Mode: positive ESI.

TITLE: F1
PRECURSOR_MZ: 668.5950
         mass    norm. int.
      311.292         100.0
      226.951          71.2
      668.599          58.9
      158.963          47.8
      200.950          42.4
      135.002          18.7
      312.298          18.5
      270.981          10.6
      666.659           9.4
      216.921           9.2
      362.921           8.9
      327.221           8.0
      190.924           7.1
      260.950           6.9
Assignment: Reads as inorganic or metal-containing ion. (p = 0.80). Retention time: 643 s.

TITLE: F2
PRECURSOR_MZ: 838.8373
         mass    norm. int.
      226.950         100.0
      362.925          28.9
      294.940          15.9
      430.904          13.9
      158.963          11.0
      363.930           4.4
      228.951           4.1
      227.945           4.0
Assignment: Likely salt cluster ion: C12H8O20F6Na11+. (p = 0.89). Retention time: 646 s.

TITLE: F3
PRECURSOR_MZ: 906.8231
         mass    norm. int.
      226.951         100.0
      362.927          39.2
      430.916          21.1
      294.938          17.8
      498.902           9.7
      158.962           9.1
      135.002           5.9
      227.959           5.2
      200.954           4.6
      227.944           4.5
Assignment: Likely salt cluster ion: C13H13O26Na14+. A better scan would help confirm this. (p = 0.88). Retention time: 649 s.

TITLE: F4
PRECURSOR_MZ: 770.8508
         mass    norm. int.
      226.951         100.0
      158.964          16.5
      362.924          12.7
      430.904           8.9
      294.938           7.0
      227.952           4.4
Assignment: Likely salt cluster ion: C11H7O18F6Na10+. A better scan would help confirm this. (p = 0.88). Retention time: 650 s.

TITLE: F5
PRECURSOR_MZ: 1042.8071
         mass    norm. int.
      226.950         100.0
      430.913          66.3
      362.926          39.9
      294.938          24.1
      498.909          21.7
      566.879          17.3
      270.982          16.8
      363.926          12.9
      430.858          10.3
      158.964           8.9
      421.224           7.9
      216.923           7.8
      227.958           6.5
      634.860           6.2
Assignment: Likely salt cluster ion: C15H11O26F6Na14+. (p = 0.94). Retention time: 654 s.

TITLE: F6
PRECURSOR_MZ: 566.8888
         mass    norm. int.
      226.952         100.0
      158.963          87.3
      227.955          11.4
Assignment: Reads as inorganic or metal-containing ion. (p = 0.80). Retention time: 656 s.

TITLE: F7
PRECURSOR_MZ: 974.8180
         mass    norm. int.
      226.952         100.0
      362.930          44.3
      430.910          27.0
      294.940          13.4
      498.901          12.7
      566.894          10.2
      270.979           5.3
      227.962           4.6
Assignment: Best ion formula, uncertain: C63H108NO6+. A better scan would help confirm this. Much of the strong signal is not assigned to this ion. Retention time: 659 s.

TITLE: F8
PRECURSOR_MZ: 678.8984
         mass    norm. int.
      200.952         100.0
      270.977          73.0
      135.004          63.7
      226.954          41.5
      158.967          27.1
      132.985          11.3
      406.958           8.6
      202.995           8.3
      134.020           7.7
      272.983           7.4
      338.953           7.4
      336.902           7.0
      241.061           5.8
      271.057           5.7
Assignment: Reads as inorganic or metal-containing ion. (p = 0.80). Retention time: 660 s.

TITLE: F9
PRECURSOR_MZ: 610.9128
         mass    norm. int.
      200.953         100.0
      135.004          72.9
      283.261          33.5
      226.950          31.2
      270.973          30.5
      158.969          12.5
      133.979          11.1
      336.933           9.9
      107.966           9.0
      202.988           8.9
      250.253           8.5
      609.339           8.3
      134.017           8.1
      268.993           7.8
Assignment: Reads as inorganic or metal-containing ion. A better scan would help confirm this. (p = 0.78). Retention time: 664 s.

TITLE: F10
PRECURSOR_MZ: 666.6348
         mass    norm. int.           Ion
      311.291         100.0   C20H39O2+
      226.952          42.9
      158.964          24.1
      312.297          18.9
      132.990           9.8
      270.980           6.5
      309.281           5.5   C20H37O2+
      176.066           5.4
      430.922           4.4
      283.261           4.0   C18H35O2+
Assignment: Best ion formula, uncertain: C42H84NO4+. A better scan would help confirm this. (p = 0.88). Retention time: 665 s.

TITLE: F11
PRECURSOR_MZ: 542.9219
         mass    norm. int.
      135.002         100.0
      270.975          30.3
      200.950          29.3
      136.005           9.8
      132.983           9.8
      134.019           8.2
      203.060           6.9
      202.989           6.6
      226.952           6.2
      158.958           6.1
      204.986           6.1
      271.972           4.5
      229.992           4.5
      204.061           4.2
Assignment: Reads as inorganic or metal-containing ion. A better scan would help confirm this. (p = 0.68). Retention time: 667 s.

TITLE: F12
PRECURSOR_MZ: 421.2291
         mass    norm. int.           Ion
      321.140         100.0
      421.229          97.6   precursor
      221.053          63.9
      146.980          61.9  C2H5NaO4P+
      203.045          28.2
      322.148          12.8
      164.983           4.3
Assignment: The ion is C18H39NaO7P+. Class: Organic phosphoric acids and derivatives. (p = 1.00). Retention time: 677 s.

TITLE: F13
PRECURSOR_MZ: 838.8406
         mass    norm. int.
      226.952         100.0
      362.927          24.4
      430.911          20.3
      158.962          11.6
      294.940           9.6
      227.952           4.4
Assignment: Likely salt cluster ion: C12H8O20F6Na11+. (p = 0.89). Retention time: 679 s.

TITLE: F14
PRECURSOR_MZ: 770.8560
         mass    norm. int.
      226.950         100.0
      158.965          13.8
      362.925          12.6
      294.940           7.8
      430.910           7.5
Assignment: Likely salt cluster ion: C11H7O18F6Na10+. A better scan would help confirm this. (p = 0.84). Retention time: 683 s.

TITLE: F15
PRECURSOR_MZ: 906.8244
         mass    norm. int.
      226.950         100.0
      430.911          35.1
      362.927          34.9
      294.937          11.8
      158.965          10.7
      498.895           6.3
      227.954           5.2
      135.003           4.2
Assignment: Likely salt cluster ion: C13H13O26Na14+. (p = 0.90). Retention time: 684 s.

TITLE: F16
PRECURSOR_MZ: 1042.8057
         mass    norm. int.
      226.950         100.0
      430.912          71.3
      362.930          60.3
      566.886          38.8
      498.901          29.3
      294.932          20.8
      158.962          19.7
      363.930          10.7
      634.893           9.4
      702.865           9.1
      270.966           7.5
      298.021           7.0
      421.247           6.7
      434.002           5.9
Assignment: Likely salt cluster ion: C15H13O28F3Na15+. (p = 0.95). Retention time: 685 s.

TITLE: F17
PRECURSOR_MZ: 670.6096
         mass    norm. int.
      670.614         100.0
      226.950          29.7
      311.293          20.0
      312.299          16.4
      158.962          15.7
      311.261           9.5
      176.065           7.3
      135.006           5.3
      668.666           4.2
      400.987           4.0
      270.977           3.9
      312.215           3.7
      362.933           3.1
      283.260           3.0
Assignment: Best ion formula, uncertain: C44H80NO3+. A better scan would help confirm this. Retention time: 689 s.

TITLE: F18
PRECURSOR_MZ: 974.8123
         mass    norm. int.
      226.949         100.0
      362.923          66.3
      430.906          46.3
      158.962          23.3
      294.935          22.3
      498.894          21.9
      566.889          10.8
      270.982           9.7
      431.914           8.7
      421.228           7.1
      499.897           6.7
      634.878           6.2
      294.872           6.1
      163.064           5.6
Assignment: Likely salt cluster ion: C14H14O28Na15+. (p = 0.65). Retention time: 694 s.

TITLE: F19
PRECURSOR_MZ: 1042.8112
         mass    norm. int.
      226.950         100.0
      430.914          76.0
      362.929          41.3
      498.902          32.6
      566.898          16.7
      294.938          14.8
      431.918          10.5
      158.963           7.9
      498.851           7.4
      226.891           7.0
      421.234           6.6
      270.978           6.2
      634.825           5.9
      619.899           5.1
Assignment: Likely salt cluster ion: C15H11O26F6Na14+. (p = 0.94). Retention time: 715 s.

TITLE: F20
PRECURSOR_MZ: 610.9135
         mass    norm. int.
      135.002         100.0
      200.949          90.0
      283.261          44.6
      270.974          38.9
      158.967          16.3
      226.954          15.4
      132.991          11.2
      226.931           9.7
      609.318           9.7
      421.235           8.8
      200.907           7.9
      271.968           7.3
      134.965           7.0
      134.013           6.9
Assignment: Reads as inorganic or metal-containing ion. A better scan would help confirm this. (p = 0.74). Retention time: 721 s.

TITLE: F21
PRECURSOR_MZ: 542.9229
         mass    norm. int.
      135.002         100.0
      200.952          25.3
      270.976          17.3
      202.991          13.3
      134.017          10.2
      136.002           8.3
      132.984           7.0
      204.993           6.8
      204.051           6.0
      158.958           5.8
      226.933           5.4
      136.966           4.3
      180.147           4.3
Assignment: Reads as inorganic or metal-containing ion. A better scan would help confirm this. (p = 0.70). Retention time: 721 s.

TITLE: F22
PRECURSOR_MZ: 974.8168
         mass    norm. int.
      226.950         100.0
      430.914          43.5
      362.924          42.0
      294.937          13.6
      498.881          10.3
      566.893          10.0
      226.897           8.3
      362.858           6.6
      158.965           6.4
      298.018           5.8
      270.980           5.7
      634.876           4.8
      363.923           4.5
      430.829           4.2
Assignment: Likely salt cluster ion: C14H14O28Na15+. (p = 0.65). Retention time: 725 s.

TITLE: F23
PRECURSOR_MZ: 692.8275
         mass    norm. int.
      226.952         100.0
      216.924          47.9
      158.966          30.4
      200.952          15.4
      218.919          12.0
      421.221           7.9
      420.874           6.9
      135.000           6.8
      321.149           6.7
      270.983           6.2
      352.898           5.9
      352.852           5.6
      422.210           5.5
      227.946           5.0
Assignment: Reads as inorganic or metal-containing ion. (p = 0.80). Retention time: 726 s.

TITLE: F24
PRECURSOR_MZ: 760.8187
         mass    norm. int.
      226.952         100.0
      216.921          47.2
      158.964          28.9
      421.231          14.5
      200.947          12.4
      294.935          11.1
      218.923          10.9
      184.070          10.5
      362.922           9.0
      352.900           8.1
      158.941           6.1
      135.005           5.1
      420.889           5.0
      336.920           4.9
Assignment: Likely salt cluster ion: C10H10O20ClNa12+. (p = 0.61). Retention time: 727 s.

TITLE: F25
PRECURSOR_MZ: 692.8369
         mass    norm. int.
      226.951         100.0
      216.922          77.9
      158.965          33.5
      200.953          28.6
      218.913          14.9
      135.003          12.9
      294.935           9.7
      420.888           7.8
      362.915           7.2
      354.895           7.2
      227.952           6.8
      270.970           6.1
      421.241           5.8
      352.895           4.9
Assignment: Reads as inorganic or metal-containing ion. (p = 0.80). Retention time: 728 s.

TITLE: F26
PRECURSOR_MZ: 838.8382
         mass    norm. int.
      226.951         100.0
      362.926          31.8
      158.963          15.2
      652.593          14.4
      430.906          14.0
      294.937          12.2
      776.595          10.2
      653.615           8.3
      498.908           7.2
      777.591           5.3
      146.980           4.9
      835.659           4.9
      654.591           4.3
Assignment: Likely salt cluster ion: C12H8O20F6Na11+. (p = 0.89). Retention time: 731 s.

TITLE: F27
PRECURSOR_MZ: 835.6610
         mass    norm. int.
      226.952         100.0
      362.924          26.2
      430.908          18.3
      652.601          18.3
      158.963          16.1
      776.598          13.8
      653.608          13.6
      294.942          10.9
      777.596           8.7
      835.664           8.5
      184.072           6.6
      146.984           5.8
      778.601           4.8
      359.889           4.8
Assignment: Best ion formula, uncertain: C47H93N2NaO6P+. A better scan would help confirm this. Much of the strong signal is not assigned to this ion. Retention time: 732 s.

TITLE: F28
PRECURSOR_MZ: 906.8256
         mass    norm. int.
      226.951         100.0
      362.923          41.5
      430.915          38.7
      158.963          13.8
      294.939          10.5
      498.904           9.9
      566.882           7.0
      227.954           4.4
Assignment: Likely salt cluster ion: C13H13O26Na14+. (p = 0.90). Retention time: 733 s.

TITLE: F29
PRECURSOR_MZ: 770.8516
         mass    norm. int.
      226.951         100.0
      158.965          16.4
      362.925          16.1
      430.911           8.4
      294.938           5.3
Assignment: Likely salt cluster ion: C11H7O18F6Na10+. (p = 0.90). Retention time: 735 s.

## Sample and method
Source given for the study: animalia
MS platform: maXis
Preparation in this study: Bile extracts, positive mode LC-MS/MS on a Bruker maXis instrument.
Method: positive mode LC-MS/MS, maXis
Material: bile
Data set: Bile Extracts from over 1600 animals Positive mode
Tags: Bile Acids, Animals, Bile Salts
Accession: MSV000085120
